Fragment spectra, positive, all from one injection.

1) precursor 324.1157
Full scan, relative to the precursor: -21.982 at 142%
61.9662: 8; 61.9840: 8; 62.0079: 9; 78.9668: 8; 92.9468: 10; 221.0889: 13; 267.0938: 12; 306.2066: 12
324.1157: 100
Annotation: [M+Na]+ of C12H19N3O6; a weak lead is Glypromate, NCC(=O)N1CCCC1C(=O)NC(CCC(=O)O)C(=O)O or something close to it. Eluted at 210 s. Energy setting: 35.

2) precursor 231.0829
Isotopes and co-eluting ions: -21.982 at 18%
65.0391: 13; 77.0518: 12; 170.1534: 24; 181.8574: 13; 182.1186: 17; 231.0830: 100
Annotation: Ion formula probably C8H16NaO6+. This ion alone may not settle the call. Eluted at 208 s. Energy setting: 35.

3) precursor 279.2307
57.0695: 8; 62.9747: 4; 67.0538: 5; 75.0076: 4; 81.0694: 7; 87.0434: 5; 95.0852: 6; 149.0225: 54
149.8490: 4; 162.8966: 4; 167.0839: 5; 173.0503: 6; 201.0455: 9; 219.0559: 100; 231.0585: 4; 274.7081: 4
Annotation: Composition C18H31O2+; not identified further. This scan alone may not settle the call. Some main peaks are unassigned, so the spectrum may be mixed. The spectrum may be mixed. Eluted at 208 s. Energy setting: 35.

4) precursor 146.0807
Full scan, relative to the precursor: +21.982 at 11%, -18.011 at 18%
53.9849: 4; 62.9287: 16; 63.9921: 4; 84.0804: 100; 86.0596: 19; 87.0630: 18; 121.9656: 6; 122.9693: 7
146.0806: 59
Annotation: Likely formula C6H11NO3 ([M+H]+, ion C6H12NO3+). This scan alone may not settle the call. Eluted at 213 s. Energy setting: 35.
Peak formulas, by exact mass: 146.0806 C6H12NO3+ (precursor); 86.0596 C4H8NO+ (loss of C2H4O2); 84.0804 C5H10N+ (loss of CH2O3)

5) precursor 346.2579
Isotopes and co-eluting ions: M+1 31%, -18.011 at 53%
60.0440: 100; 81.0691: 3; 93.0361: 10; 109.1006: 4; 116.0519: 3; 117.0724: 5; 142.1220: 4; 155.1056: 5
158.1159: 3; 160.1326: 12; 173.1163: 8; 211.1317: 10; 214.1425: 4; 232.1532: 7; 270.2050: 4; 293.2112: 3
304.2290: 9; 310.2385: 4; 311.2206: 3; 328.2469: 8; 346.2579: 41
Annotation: Ion formula probably C18H36NO5+. This scan alone may not settle the call. Eluted at 208 s. Energy setting: 35.
Peak formulas, by exact mass: 346.2579 C18H36NO5+ (precursor); 328.2469 C18H34NO4+ (loss of H2O); 270.2050 C15H28NO3+ (loss of C3H8O2); 232.1532 C11H22NO4+; 173.1163 C9H17O3+; 160.1326 C8H18NO2+; 155.1056 C9H15O2+; 142.1220 C8H16NO+; 60.0440 C2H6NO+

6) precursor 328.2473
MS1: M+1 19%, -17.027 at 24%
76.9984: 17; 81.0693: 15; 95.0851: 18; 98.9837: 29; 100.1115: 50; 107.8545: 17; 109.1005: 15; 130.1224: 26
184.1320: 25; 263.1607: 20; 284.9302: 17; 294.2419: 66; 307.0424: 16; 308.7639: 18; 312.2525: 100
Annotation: Ion formula probably C18H34NO4+. Eluted at 212 s. Energy setting: 35.

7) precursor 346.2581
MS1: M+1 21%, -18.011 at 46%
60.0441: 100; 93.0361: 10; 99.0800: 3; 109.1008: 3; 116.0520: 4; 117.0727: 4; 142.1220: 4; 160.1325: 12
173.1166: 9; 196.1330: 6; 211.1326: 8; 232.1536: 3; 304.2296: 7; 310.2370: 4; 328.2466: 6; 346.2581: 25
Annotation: Ion formula probably C18H36NO5+. This scan alone may not settle the call. Eluted at 214 s. Energy setting: 35.
Peak formulas, by exact mass: 346.2581 C18H36NO5+ (precursor); 328.2466 C18H34NO4+ (loss of H2O); 310.2370 C18H32NO3+ (loss of 2 H2O); 173.1166 C9H17O3+; 160.1325 C8H18NO2+; 60.0441 C2H6NO+

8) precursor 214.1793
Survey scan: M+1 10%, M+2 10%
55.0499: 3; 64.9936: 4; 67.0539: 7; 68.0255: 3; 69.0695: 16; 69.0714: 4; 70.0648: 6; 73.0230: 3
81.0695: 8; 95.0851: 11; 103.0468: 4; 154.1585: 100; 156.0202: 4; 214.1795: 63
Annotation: Likely formula C12H23NO2 ([M+H]+, ion C12H24NO2+). Eluted at 210 s. Energy setting: 35.
Ranked candidates for C12H23NO2 [M+H]+: 3-aminododec-6-enoic acid, CCCCCC=CCCC(N)CC(=O)O, p=0.32; other, p=0.68
Peak formulas, by exact mass: 214.1795 C12H24NO2+ (precursor); 154.1585 C10H20N+ (loss of C2H4O2); 95.0851 C7H11+; 81.0695 C6H9+; 70.0648 C4H8N+; 69.0695 C5H9+; 67.0539 C5H7+

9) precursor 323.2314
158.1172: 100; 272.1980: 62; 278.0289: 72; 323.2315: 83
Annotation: Ion formula probably C18H31N2O3+. This scan alone may not settle the call. Eluted at 207 s. Energy setting: 35.

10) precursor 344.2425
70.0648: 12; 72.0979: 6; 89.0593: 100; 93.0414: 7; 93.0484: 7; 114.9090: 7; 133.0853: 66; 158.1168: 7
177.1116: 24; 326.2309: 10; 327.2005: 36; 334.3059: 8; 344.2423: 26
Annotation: Ion formula probably C18H34NO5+. This scan alone may not settle the call. The spectrum may be mixed. Eluted at 211 s. Energy setting: 35.
Peak formulas, by exact mass: 344.2423 C18H34NO5+ (precursor); 326.2309 C18H32NO4+ (loss of H2O); 158.1168 C8H16NO2+; 70.0648 C4H8N+

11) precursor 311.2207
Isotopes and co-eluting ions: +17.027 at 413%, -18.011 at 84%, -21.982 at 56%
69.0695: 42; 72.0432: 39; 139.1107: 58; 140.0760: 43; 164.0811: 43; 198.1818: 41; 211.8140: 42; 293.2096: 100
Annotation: Ion formula probably C18H31O4+. Eluted at 212 s. Energy setting: 35.

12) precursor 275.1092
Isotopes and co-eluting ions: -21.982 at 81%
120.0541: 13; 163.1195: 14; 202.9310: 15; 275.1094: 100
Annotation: Ion formula probably C10H20NaO7+. This scan alone may not settle the call. Eluted at 206 s. Energy setting: 35.

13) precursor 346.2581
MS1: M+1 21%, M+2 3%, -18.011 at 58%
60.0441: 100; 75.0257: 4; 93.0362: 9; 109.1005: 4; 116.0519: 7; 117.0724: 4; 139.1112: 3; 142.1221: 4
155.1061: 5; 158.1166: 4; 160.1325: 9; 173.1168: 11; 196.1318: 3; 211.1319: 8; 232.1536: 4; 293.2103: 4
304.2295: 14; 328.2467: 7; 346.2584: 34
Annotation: Ion formula probably C18H36NO5+. This scan alone may not settle the call. Eluted at 211 s. Energy setting: 35.
Peak formulas, by exact mass: 346.2584 C18H36NO5+ (precursor); 328.2467 C18H34NO4+ (loss of H2O); 293.2103 C18H29O3+ (loss of 2 H2O + NH3); 232.1536 C11H22NO4+; 173.1168 C9H17O3+; 160.1325 C8H18NO2+; 155.1061 C9H15O2+; 142.1221 C8H16NO+; 60.0441 C2H6NO+

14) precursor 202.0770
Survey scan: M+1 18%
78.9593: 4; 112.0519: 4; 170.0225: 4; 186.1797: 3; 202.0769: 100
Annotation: Reads as inorganic or metal-containing ion. This scan alone may not settle the call. Eluted at 205 s. Energy setting: 35.

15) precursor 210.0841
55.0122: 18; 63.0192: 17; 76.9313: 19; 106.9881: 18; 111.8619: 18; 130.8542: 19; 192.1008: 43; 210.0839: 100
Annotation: Ion formula probably C7H13N3NaO3+. This ion alone may not settle the call. Eluted at 208 s. Energy setting: 35.

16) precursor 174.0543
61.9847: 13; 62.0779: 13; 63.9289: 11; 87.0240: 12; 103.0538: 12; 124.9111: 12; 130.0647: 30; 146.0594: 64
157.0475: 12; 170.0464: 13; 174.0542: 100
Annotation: [M+H]+ of C10H7NO2; best candidate, uncertain: Quinoline-3-carboxylic acid, O=C(O)c1cnc2ccccc2c1. The spectrum may be mixed. Eluted at 212 s. Energy setting: 35.
Ranked candidates for C10H7NO2 [M+H]+: Quinoline-3-carboxylic acid, O=C(O)c1cnc2ccccc2c1, p=0.61; 4-quinolinecarboxylic acid, O=C(O)c1ccnc2ccccc12, p=0.15; other, p=0.24
Peak formulas, by exact mass: 174.0542 C10H8NO2+ (precursor); 146.0594 C9H8NO+ (loss of CO); 130.0647 C9H8N+ (loss of CO2); 103.0538 C8H7+ (loss of C2HNO2)

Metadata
Source: Homo sapiens
Acquired on: Obitrap ID-X Tribrid
Study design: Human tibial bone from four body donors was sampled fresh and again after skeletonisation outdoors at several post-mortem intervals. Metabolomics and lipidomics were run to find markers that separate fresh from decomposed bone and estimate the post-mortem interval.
This injection: material: tibial bone; clinical group: deceased body donor; decomposition stage: Skeletonised; method: HILIC, positive ESI, metabolomics; time: 872 days post-mortem
Project: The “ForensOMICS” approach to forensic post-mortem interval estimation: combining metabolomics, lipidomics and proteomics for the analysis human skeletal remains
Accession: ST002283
